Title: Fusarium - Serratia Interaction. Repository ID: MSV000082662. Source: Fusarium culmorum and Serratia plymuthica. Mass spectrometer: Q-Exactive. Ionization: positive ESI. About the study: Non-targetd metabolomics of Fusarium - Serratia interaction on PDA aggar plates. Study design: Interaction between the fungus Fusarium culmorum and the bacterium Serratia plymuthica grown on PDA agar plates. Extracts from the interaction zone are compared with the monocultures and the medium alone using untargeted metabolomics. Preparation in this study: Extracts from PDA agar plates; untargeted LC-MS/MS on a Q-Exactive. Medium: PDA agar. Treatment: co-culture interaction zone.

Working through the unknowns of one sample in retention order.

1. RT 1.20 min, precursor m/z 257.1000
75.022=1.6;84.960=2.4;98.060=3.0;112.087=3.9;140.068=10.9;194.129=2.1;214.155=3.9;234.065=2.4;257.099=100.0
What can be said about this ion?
Ion formula probably C10H18NaO6+. Another ion of the same compound would help confirm this.

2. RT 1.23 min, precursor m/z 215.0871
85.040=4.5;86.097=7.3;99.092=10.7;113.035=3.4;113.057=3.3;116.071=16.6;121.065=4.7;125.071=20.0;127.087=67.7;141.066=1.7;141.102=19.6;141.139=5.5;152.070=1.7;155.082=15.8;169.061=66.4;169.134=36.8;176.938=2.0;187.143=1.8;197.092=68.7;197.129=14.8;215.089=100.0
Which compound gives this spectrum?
No confident formula. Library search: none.

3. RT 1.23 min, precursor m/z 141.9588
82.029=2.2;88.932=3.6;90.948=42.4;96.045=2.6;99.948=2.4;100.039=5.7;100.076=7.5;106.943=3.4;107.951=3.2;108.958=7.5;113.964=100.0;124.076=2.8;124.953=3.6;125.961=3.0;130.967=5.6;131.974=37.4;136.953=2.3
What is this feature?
Reads as inorganic or metal-containing ion.
